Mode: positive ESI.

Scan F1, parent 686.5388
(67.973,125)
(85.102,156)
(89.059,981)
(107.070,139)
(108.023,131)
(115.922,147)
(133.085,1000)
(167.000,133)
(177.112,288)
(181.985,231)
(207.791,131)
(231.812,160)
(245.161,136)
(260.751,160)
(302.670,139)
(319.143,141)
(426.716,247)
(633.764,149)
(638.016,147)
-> Fragments with one fitting formula: 107.070 C4H11O3+, 89.059 C4H9O2+. Often a marker: 89.059 (polyethylene glycol unit); isomers are possible. No formula scored well. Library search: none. RT = 686 s

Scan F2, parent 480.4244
(57.071,32)
(71.085,99) "C5H11+"
(85.101,84) "C6H13+"
(87.044,25)
(89.059,785)
(90.063,48)
(107.070,75) "C4H11O3+"
(109.101,23)
(130.086,31)
(133.086,1000)
(134.089,69)
(151.096,108) "C6H15O4+"
(177.112,206)
(195.122,92) "C8H19O5+"
(205.016,31)
(239.148,704) "C10H23O6+"
(240.151,60)
(297.240,27)
(331.049,22)
(343.048,32)
(345.066,22)
(357.065,28)
(375.219,45)
(400.237,23)
(401.234,402)
(435.366,44) "C24H51O6+"
(453.166,38)
-> Tentatively 2-[2-[2-[2-(2-hexadecoxyethoxy)ethoxy]ethoxy]ethoxy]ethanol, CCCCCCCCCCCCCCCCOCCOCCOCCOCCOCCO or a related isomer (C26H54O6, [M+NH4]+). Estimated probability 0.54. RT = 693 s.
Structure candidates for C26H54O6 [M+NH4]+, most likely first: 2-[2-[2-[2-(2-hexadecoxyethoxy)ethoxy]ethoxy]ethoxy]ethanol, CCCCCCCCCCCCCCCCOCCOCCOCCOCCOCCO (0.54) | other (0.46)

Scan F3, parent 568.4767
(57.071,55)
(71.085,146) "C5H11+"
(78.091,21)
(85.101,152) "C6H13+"
(87.044,46) "C4H7O2+"
(89.059,889)
(97.101,53) "C7H13+"
(99.117,24)
(106.140,20)
(107.070,77) "C4H11O3+"
(111.117,50) "C8H15+"
(117.091,63) "C6H13O2+"
(130.086,49)
(133.086,1000)
(135.101,32)
(148.811,21)
(177.112,245)
(195.122,22)
(239.149,25)
(257.768,22)
(281.720,21)
(283.176,57)
(320.946,23)
(327.202,92)
(368.225,23)
(389.770,23)
(391.448,21)
(397.357,33)
-> Tentatively CCCCCCCCCCCCCCCCOCCOCCOCCOCCOCCOCCOCCO or a related isomer (C30H62O8, [M+NH4]+). Estimated probability 0.67. RT = 714 s.
Structure candidates for C30H62O8 [M+NH4]+, most likely first: CCCCCCCCCCCCCCCCOCCOCCOCCOCCOCCOCCOCCO (0.67) | other (0.33)

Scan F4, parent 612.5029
(69.962,43)
(71.085,174) "C5H11+"
(73.065,69) "C4H9O+"
(83.085,46) "C6H11+"
(85.101,194) "C6H13+"
(88.090,49)
(89.059,1000)
(97.101,46) "C7H13+"
(107.070,53) "C4H11O3+"
(111.118,45)
(117.091,76) "C6H13O2+"
(127.122,53)
(131.070,72) "C6H11O3+"
(133.086,995)
(177.112,287)
(185.031,45)
(197.228,43)
(200.085,44)
(212.842,44)
(222.271,51)
(233.190,44) "C16H25O+"
(255.232,53)
(283.264,97)
(324.388,43)
(371.225,54) "C16H35O9+"
(404.961,47)
(446.156,52)
(497.794,45)
-> Tentatively CCCCCCCCCCCCCCCCOCCOCCOCCOCCOCCOCCOCCOCCO or a related isomer (C32H66O9, [M+NH4]+). Estimated probability 0.67. RT = 723 s.
Structure candidates for C32H66O9 [M+NH4]+, most likely first: CCCCCCCCCCCCCCCCOCCOCCOCCOCCOCCOCCOCCOCCO (0.67) | other (0.33)

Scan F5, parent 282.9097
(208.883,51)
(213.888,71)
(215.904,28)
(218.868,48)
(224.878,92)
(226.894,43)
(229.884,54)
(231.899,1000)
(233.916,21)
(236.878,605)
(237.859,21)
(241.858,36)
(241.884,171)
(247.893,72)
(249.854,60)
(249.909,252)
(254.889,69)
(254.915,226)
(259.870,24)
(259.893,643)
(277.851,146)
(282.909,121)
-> Reads as inorganic or metal-containing ion. Estimated probability 0.80. RT = 842 s

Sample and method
Source given for the study: environmental samples
Mass spectrometer: LTQ Orbitrap Elite
Latitude and longitude as deposited: 32.58 N, 117.13 W
Material: aerosol
Method: LC-MS/MS positive mode, LTQ Orbitrap Elite
Setting: coastal air
Site: Imperial Beach
Data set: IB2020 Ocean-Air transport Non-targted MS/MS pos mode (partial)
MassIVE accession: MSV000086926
